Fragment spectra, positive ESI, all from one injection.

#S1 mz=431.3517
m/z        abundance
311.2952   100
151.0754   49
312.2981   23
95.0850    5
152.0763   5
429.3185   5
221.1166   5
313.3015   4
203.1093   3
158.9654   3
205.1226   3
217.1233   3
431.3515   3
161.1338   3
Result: Likely formula C28H46O3 ([M+H]+, ion C28H47O3+). This scan alone may not settle the call. Retention 484 s.
Candidates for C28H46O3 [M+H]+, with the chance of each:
Cc1c(O)cc2c(c1C)OC(C)(C(=O)CCC(C)CCCC(C)CCCC(C)C)CC2 (in silico) 0.07
Cc1c(O)cc2c(c1C)OC(C)(CCCC(C)CCCC(C)CCCC(C)C)CC2=O 0.04
none of these 0.89
Peaks:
95.0850 C7H11+
151.0754 C9H11O2+
221.1166 C13H17O3+
311.2952 C20H39O2+ (loss of C8H8O)
431.3515 C28H47O3+ (precursor)

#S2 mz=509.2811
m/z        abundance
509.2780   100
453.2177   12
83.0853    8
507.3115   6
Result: Likely formula C29H43O4P ([M+Na]+, ion C29H43NaO4P+). This ion alone may not settle the call. Retention 494 s.
Peaks:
83.0853 C6H11+
453.2177 C25H35NaO4P+ (loss of C4H8)
509.2780 C29H43NaO4P+ (precursor)

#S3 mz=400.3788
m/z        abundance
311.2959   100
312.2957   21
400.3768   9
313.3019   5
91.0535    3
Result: Tentatively 2-hydroxyethyl-dimethyl-(2-octadecanoyloxyethyl)azanium, CCCCCCCCCCCCCCCCCC(=O)OCC[N+](C)(C)CCO or a related isomer (C24H50NO3, [M]+). Retention 498 s.
Candidates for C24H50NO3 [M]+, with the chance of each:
2-hydroxyethyl-dimethyl-(2-octadecanoyloxyethyl)azanium, CCCCCCCCCCCCCCCCCC(=O)OCC[N+](C)(C)CCO 0.59
none of these 0.41
Peaks:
311.2959 C20H39O2+ (loss of C4H11NO)
400.3768 C24H50NO3+ (precursor)

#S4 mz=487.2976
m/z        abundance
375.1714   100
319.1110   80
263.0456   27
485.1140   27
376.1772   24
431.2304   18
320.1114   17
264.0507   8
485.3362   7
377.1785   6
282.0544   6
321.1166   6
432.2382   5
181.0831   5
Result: Composition C29H44O4P+; not identified further. This scan alone may not settle the call. Retention 501 s.

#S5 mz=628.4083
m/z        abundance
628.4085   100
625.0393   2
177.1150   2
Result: Best ion formula, uncertain: C30H62NO10S+. This scan alone may not settle the call. Retention 534 s.

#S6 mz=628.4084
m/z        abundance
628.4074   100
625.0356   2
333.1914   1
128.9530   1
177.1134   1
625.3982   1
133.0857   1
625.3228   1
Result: Best ion formula, uncertain: C30H62NO10S+. This scan alone may not settle the call. Retention 535 s.

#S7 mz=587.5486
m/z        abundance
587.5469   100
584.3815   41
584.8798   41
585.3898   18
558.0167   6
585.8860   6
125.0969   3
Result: Composition C36H72N2NaO2+; not identified further. This ion alone may not settle the call. Some main peaks are unassigned, so the spectrum may be mixed. Retention 541 s.

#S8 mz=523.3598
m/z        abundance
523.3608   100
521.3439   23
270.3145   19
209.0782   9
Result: Best ion formula, uncertain: C28H52NaO7+. This scan alone may not settle the call. Retention 549 s.

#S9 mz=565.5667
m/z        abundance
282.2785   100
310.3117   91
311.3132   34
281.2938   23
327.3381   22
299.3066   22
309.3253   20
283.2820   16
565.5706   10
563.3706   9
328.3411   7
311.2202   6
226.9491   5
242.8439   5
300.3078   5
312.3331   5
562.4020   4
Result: Composition C36H73N2O2+; not identified further. This scan alone may not settle the call. Retention 557 s.

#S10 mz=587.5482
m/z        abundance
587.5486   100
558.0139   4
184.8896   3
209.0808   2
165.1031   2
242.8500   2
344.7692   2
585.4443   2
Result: Best ion formula, uncertain: C36H72N2NaO2+. This ion alone may not settle the call. Retention 575 s.

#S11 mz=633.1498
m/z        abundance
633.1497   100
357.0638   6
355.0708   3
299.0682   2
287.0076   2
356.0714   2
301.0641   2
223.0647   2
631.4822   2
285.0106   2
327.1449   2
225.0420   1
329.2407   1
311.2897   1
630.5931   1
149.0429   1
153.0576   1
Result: Reads as siloxane background ion. Retention 575 s.

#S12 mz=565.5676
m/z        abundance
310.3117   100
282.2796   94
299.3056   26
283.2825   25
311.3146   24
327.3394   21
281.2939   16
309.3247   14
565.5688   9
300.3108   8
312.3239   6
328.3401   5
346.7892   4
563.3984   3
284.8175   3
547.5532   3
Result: Likely N-[2-(hexadecanoylamino)ethyl]octadecanamide, CCCCCCCCCCCCCCCCCC(=O)NCCNC(=O)CCCCCCCCCCCCCCC or a close isomer (C36H72N2O2, [M+H]+). This scan alone may not settle the call. Retention 588 s.
Candidates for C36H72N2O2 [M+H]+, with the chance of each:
N-[2-(hexadecanoylamino)ethyl]octadecanamide, CCCCCCCCCCCCCCCCCC(=O)NCCNC(=O)CCCCCCCCCCCCCCC 0.73
none of these 0.27
Peaks:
282.2796 C18H36NO+
299.3056 C18H39N2O+
310.3117 C20H40NO+
565.5688 C36H73N2O2+ (precursor)

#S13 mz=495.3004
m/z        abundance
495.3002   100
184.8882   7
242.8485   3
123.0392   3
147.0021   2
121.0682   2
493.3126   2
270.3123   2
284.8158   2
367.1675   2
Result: Composition C29H45NaO3P+; not identified further. This ion alone may not settle the call. Retention 589 s.

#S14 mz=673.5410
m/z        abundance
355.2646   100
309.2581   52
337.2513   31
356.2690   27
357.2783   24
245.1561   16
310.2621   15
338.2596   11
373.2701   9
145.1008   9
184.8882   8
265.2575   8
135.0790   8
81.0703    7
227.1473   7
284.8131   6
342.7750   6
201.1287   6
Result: Likely CCCCCCCCC=CCCCCCCCC(=O)OC1CCC2(C)C(C1)CC(O)C1C2CC(O)C2(C)C(C(C)CCC(=O)O)CCC12 or a close isomer (C42H72O6, [M+H]+). This scan alone may not settle the call. Retention 608 s.
Peaks:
81.0703 C6H9+
145.1008 C11H13+
201.1287 C14H17O+
309.2581 C23H33+
355.2646 C24H35O2+

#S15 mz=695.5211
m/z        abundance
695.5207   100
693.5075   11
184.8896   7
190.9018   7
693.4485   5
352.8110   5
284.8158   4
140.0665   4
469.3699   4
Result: Reads as inorganic or metal-containing ion. Retention 609 s.

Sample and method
Species: Homo sapiens
Instrument: maXis
Preparation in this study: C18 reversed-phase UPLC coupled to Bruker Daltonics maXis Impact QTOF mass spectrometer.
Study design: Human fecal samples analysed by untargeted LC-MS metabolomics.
Material: feces
Method: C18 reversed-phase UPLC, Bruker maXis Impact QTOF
Title: ONR - Human- QTOF
Repository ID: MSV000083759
